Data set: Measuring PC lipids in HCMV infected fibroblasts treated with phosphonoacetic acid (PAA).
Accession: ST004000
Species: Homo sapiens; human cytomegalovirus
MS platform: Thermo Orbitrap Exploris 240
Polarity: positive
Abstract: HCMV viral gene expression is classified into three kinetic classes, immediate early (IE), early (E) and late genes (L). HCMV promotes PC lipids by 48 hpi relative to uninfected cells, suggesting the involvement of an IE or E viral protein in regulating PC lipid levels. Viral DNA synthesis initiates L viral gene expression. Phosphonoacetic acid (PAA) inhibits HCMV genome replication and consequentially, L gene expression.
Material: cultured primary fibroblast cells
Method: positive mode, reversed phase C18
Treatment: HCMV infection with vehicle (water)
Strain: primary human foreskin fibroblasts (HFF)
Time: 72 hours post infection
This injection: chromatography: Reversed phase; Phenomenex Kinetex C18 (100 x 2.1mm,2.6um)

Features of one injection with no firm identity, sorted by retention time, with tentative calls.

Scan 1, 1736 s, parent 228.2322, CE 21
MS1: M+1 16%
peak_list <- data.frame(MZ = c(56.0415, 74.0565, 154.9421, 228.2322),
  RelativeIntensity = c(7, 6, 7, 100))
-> Ion formula probably C14H30NO+.

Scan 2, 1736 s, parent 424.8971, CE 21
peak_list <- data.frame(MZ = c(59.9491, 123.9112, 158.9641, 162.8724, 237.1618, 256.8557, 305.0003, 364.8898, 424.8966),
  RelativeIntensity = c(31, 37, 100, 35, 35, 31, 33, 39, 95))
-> Reads as inorganic or metal-containing ion. (p = 0.65)

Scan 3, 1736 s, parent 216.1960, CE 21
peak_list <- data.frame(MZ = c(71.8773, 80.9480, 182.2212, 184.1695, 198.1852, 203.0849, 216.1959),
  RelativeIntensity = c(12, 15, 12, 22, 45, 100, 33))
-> Composition C12H26NO2+; not identified further. This scan alone may not settle the call. Some main peaks are unassigned, so the spectrum may be mixed.

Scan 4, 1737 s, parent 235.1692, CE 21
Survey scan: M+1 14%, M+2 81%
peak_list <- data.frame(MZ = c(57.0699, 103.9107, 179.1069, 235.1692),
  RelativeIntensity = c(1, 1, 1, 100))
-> [M+H]+ of C15H22O2; a weak lead is 3,5-Ditert-butyl-4-hydroxybenzaldehyde, CC(C)(C)c1cc(C=O)cc(C(C)(C)C)c1O or something close to it. (p = 0.52).
Chance of each structure for C15H22O2 [M+H]+: 3,5-Ditert-butyl-4-hydroxybenzaldehyde, CC(C)(C)c1cc(C=O)cc(C(C)(C)C)c1O: 48%; 3,5-Di-tert-butylsalicylaldehyde, CC(C)(C)c1cc(C=O)c(O)c(C(C)(C)C)c1: 14%; not listed: 38%
Peak assignments: 57.0699 = C4H9+; 179.1069 = C11H15O2+ loss of C4H8; 235.1692 = precursor

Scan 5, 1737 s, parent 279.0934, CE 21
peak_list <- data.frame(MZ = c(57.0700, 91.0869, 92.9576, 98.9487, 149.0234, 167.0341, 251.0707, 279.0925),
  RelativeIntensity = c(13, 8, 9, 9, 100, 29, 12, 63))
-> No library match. No formula scored well. The spectrum may be mixed.

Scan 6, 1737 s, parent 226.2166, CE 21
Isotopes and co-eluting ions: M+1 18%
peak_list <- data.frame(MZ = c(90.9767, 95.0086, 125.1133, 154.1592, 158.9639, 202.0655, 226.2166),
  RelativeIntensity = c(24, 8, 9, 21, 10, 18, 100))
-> Ion formula probably C14H28NO+. This scan alone may not settle the call.

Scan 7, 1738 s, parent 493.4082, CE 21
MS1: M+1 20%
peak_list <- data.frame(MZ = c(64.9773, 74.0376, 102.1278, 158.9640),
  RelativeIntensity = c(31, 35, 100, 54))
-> Ion formula probably C30H54NO4+. The selected precursor is its M+1 isotope peak.

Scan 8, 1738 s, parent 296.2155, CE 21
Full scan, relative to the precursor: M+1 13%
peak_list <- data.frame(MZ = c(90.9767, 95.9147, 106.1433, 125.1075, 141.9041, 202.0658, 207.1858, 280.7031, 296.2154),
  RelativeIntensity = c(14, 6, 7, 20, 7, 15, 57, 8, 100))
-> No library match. Ranked ion formulas (unconfirmed): C16H30N3S+, score 0.34.
